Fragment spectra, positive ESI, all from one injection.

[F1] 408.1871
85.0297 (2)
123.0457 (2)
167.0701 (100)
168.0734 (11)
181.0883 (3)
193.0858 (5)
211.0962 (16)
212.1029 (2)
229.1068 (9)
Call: [M+NH4]+ of C17H26O10; a weak lead is COc1cc(CC(O)CO)cc(OC)c1OC1OC(CO)C(O)C(O)C1O or something close to it. Elutes at 0.8 min.
Peaks: 229.1068 C11H17O5+ | 211.0962 C11H15O4+ | 193.0858 C11H13O3+ | 167.0701 C9H11O3+
Structure candidates for C17H26O10 [M+NH4]+, most likely first: 0.53 COc1cc(CC(O)CO)cc(OC)c1OC1OC(CO)C(O)C(O)C1O | 0.10 Todatriol glucoside, COc1cc(CC(O)COC2OC(CO)C(O)C(O)C2O)cc(O)c1OC | 0.06 COc1cc(CC(O)COC2OC(CO)C(O)C(O)C2O)cc(OC)c1O | 0.31 other

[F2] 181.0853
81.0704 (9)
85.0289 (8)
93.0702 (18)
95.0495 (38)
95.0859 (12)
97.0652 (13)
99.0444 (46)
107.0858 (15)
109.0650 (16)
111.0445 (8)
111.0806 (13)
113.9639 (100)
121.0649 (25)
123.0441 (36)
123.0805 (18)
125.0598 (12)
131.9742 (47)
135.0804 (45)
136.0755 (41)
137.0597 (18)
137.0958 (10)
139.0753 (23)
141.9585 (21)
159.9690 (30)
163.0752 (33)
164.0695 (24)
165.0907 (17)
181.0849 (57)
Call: Best ion formula, uncertain: C10H13O3+. Elutes at 0.8 min.
Peaks: 181.0849 C10H13O3+ precursor | 163.0752 C10H11O2+ (loss of H2O) | 139.0753 C8H11O2+ (loss of C2H2O) | 137.0958 C9H13O+ (loss of CO2) | 137.0597 C8H9O2+ (loss of C2H4O) | 125.0598 C7H9O2+ (loss of C3H4O) | 123.0441 C7H7O2+ (loss of C3H6O) | 121.0649 C8H9O+ (loss of C2H4O2) | 111.0806 C7H11O+ (loss of C3H2O2) | 111.0445 C6H7O2+ (loss of C4H6O) | 109.0650 C7H9O+ (loss of C3H4O2) | 107.0858 C8H11+ (loss of C2H2O3) | 99.0444 C5H7O2+ (loss of C5H6O) | 97.0652 C6H9O+ (loss of C4H4O2) | 95.0859 C7H11+ (loss of C3H2O3) | 95.0495 C6H7O+ (loss of C4H6O2) | 93.0702 C7H9+ (loss of C3H4O3) | 85.0289 C4H5O2+ (loss of C6H8O) | 81.0704 C6H9+

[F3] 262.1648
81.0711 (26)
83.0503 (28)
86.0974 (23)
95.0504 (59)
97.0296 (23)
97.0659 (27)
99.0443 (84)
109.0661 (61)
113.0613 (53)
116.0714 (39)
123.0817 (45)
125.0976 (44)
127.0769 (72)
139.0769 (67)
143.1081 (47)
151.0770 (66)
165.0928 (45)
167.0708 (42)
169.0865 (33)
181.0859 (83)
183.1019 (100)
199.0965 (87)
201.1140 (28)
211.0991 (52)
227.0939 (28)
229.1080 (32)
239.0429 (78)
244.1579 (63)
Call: Best ion formula, uncertain: C12H24NO5+. Elutes at 0.8 min.

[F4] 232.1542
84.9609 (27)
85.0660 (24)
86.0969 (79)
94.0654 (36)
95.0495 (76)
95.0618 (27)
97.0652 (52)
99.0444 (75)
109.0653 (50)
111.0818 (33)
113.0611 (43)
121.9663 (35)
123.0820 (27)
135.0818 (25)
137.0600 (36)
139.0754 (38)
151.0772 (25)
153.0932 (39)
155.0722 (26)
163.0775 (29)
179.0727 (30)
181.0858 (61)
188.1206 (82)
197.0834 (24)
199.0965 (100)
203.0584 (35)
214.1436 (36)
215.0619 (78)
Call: The ion is C11H22NO4+. Elutes at 0.8 min.

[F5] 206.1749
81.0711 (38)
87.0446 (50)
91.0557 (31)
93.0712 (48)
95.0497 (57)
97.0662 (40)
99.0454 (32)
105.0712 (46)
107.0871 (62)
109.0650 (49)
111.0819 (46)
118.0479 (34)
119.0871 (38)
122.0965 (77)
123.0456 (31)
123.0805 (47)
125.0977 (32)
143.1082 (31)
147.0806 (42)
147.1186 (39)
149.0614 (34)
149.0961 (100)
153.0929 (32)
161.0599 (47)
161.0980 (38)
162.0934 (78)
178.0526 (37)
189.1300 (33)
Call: Best ion formula, uncertain: C10H24NO3+. Much of the strong signal is not assigned to this ion. Elutes at 0.8 min.

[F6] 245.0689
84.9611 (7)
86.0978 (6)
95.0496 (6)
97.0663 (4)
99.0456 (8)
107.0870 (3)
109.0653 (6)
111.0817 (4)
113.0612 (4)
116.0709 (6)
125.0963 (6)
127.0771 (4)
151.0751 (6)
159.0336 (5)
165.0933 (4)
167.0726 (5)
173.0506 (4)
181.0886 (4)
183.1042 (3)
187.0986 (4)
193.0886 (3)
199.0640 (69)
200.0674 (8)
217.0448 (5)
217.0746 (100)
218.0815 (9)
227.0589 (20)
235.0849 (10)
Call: Likely metal adduct ion. Elutes at 0.8 min.

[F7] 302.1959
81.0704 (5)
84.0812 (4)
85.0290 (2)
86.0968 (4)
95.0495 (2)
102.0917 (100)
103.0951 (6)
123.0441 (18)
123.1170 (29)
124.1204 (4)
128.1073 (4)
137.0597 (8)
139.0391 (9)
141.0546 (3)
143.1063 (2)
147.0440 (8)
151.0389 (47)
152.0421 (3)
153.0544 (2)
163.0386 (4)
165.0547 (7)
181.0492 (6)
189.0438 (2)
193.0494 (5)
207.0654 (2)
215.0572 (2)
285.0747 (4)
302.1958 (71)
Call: Likely CC1(C)CC(OC(=O)CCC(=O)O)CC(C)(C)N1CCO (C15H27NO5, [M+H]+). Elutes at 0.9 min.
Peaks: 302.1958 C15H28NO5+ precursor | 165.0547 C9H9O3+ | 151.0389 C8H7O3+ | 147.0440 C9H7O2+ | 139.0391 C7H7O3+ | 137.0597 C8H9O2+ | 123.1170 C9H15+ | 123.0441 C7H7O2+ | 102.0917 C5H12NO+ | 86.0968 C5H12N+ | 81.0704 C6H9+
Structure candidates for C15H27NO5 [M+H]+, most likely first: 0.71 CC1(C)CC(OC(=O)CCC(=O)O)CC(C)(C)N1CCO | 0.29 other

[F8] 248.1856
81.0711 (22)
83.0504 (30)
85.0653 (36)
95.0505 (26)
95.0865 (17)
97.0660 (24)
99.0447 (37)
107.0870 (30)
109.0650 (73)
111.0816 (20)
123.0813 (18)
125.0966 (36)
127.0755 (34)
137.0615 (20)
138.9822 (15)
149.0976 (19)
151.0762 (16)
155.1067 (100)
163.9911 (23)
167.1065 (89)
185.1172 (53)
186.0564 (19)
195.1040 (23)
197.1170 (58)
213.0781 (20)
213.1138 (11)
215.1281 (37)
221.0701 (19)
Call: Likely formula C12H22O4 ([M+NH4]+, ion C12H26NO4+). Elutes at 0.9 min.

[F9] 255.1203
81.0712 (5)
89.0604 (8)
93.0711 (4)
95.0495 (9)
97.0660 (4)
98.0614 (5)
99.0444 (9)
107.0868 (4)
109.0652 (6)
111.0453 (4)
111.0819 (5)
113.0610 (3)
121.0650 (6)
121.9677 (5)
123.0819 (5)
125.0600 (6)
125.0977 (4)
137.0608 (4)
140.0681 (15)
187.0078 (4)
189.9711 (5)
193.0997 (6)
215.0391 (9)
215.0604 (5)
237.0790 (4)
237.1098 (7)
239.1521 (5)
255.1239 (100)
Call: Mass differences fit H2O to 237.1098. By mass alone: 99.0444 C5H7O2+. No confident formula. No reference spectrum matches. Elutes at 0.9 min.

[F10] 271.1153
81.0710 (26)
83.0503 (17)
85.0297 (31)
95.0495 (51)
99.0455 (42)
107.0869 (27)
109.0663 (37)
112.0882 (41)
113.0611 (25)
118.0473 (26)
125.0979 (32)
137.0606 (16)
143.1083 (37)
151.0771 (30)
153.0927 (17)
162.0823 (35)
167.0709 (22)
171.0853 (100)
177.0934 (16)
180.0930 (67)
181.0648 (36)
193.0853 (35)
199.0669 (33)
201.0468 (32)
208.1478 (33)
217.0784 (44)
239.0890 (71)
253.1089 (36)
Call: Mass differences fit CH4O to 239.0890. By mass alone: 95.0495 C6H7O+. No confident formula. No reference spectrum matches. Elutes at 0.9 min.

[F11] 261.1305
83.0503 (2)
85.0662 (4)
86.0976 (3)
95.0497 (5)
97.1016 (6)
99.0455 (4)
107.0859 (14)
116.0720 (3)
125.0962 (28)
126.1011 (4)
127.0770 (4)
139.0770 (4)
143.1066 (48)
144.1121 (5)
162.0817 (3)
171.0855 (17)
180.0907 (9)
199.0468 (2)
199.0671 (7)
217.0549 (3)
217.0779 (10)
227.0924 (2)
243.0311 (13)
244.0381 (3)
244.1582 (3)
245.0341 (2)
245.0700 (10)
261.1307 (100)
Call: Likely pentaethylene glycol, OCCOCCOCCOCCOCCO (C10H22O6, [M+Na]+). Another ion of the same compound would help confirm this. Elutes at 0.9 min.
Peaks: 261.1307 C10H22NaO6+ precursor | 143.1066 C8H15O2+ | 107.0859 C8H11+ | 97.1016 C7H13+ | 95.0497 C6H7O+

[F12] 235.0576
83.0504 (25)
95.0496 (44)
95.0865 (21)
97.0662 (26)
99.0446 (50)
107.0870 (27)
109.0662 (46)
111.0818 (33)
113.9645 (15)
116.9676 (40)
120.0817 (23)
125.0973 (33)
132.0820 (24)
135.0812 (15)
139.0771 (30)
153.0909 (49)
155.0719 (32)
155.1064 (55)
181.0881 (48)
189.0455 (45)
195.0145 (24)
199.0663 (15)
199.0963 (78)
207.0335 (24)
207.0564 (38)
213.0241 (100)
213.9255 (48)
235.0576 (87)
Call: By mass alone: 99.0446 C5H7O2+, 95.0496 C6H7O+. No confident formula. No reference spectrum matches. Elutes at 0.9 min.

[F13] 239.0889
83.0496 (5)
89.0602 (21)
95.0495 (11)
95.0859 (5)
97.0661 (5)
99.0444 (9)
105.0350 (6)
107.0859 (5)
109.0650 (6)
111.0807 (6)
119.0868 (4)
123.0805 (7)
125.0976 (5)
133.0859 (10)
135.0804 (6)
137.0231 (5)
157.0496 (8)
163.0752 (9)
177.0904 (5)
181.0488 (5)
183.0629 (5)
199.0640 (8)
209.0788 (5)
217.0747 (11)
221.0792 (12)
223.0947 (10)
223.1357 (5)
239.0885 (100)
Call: Best ion formula, uncertain: C10H16NaO5+. A better scan would help confirm this. Elutes at 0.9 min.
Peaks: 239.0885 C10H16NaO5+ precursor | 221.0792 C10H14NaO4+ (loss of H2O) | 209.0788 C9H14NaO4+ (loss of CH2O) | 183.0629 C7H12NaO4+ (loss of C3H4O) | 163.0752 C10H11O2+ (loss of H5NaO3) | 157.0496 C7H9O4+ (loss of C3H7NaO) | 137.0231 C7H5O3+ | 111.0807 C7H11O+ | 109.0650 C7H9O+ | 107.0859 C8H11+ | 99.0444 C5H7O2+ | 95.0859 C7H11+ | 95.0495 C6H7O+ | 89.0602 C4H9O2+ | 83.0496 C5H7O+

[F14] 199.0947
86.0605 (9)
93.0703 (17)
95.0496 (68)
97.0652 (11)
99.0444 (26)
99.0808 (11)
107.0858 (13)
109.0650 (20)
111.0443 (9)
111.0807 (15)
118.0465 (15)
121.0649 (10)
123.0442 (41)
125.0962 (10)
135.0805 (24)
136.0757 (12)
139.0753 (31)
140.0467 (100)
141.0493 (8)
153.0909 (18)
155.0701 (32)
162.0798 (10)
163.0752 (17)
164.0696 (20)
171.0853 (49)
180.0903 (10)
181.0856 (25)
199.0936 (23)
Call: By mass alone: 155.0701 C8H11O3+, 136.0757 C8H10NO+, 123.0442 C7H7O2+, 121.0649 C8H9O+, 111.0807 C7H11O+, 111.0443 C6H7O2+, 109.0650 C7H9O+, 107.0858 C8H11+, 99.0808 C6H11O+. No confident formula. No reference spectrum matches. Elutes at 0.9 min.

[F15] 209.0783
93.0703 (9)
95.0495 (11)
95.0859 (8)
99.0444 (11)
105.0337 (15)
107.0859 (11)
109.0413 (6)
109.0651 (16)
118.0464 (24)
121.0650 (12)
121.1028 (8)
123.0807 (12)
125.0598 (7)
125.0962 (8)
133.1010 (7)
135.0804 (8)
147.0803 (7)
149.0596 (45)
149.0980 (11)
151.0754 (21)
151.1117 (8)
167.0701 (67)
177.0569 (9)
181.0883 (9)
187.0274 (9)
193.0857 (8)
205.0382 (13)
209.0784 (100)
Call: Likely formula C9H14O4 ([M+Na]+, ion C9H14NaO4+). A better scan would help confirm this. Elutes at 1.0 min.
Peaks: 209.0784 C9H14NaO4+ precursor | 167.0701 C9H11O3+ (loss of H3NaO) | 151.0754 C9H11O2+ (loss of H3NaO2) | 149.0596 C9H9O2+ (loss of H5NaO2) | 125.0598 C7H9O2+ (loss of C2H5NaO2) | 121.0650 C8H9O+ (loss of CH5NaO3) | 109.0651 C7H9O+ | 107.0859 C8H11+ | 105.0337 C7H5O+ | 99.0444 C5H7O2+ | 95.0859 C7H11+ | 95.0495 C6H7O+ | 93.0703 C7H9+

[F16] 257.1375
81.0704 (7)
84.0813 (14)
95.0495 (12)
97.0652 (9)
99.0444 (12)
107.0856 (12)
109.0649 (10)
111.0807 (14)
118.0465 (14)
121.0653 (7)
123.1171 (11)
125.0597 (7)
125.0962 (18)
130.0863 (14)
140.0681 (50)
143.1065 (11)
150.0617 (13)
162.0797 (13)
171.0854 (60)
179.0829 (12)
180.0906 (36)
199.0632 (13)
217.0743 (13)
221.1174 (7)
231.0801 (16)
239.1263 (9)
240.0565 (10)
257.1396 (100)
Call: Mass differences fit H2O to 239.1263, 2 H2O to 221.1174, C6H10O4 to 111.0807. By mass alone: 143.1065 C8H15O2+, 125.0597 C7H9O2+, 123.1171 C9H15+, 121.0653 C8H9O+, 111.0807 C7H11O+, 109.0649 C7H9O+, 107.0856 C8H11+, 99.0444 C5H7O2+, 97.0652 C6H9O+, 95.0495 C6H7O+, 84.0813 C5H10N+, 81.0704 C6H9+. Often a marker: 84.0813 (lysine or pipecolate immonium); isomers are possible. No confident formula. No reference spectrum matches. Elutes at 1.0 min.

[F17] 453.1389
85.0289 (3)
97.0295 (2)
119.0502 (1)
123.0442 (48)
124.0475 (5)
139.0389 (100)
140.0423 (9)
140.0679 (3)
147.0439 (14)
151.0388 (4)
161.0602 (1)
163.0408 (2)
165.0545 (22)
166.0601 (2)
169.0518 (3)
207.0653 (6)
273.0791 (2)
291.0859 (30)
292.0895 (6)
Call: [M+H]+ of C21H24O11; a weak lead is Catechin 7-O-glucopyranoside, OCC1OC(Oc2cc(O)c3c(c2)OC(c2ccc(O)c(O)c2)C(O)C3)C(O)C(O)C1O or something close to it. Class: Flavonoids. Elutes at 1.0 min.
Peaks: 291.0859 C15H15O6+ | 207.0653 C11H11O4+ | 165.0545 C9H9O3+ | 151.0388 C8H7O3+ | 147.0439 C9H7O2+ | 139.0389 C7H7O3+ | 123.0442 C7H7O2+
Structure candidates for C21H24O11 [M+H]+, most likely first: 0.50 Catechin 7-O-glucopyranoside, OCC1OC(Oc2cc(O)c3c(c2)OC(c2ccc(O)c(O)c2)C(O)C3)C(O)C(O)C1O | 0.17 Catechin-5-O-glucoside, OCC1OC(Oc2cc(O)cc3c2CC(O)C(c2ccc(O)c(O)c2)O3)C(O)C(O)C1O | 0.07 Catechin 4'-O-glucopyranoside, OCC1OC(Oc2ccc(C3Oc4cc(O)cc(O)c4CC3O)cc2O)C(O)C(O)C1O | 0.05 Catechin 3'-glucoside, OCC1OC(Oc2cc(C3Oc4cc(O)cc(O)c4CC3O)ccc2O)C(O)C(O)C1O | 0.21 other

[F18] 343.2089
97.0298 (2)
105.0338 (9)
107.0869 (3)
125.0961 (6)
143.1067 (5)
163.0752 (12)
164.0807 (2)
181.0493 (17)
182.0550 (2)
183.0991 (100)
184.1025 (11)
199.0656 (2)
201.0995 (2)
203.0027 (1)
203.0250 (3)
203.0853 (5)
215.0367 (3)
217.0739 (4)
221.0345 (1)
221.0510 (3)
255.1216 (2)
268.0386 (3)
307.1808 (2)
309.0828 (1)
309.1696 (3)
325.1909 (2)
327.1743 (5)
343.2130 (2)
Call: Best ion formula, uncertain: C16H32NaO6+. Elutes at 1.0 min.
Peaks: 343.2130 C16H32NaO6+ precursor | 183.0991 C8H16NaO3+ | 163.0752 C10H11O2+ | 143.1067 C8H15O2+ | 105.0338 C7H5O+

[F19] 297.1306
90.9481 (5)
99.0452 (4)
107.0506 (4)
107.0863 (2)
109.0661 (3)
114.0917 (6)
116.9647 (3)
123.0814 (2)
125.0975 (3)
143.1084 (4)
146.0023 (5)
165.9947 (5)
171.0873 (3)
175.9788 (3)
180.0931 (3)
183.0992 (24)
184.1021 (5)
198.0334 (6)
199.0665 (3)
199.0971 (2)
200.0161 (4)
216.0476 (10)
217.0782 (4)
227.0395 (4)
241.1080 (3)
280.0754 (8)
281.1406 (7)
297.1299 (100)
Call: Best ion formula, uncertain: C13H22NaO6+. This spectrum alone may not be enough to confirm it. Elutes at 1.0 min.

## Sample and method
Listed for the study as a whole: Homo sapiens, environmental samples
Acquired on: Orbitrap (Q-Exactive)
Preparation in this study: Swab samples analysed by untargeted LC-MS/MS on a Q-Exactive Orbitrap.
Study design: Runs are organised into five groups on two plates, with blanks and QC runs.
Material: swab
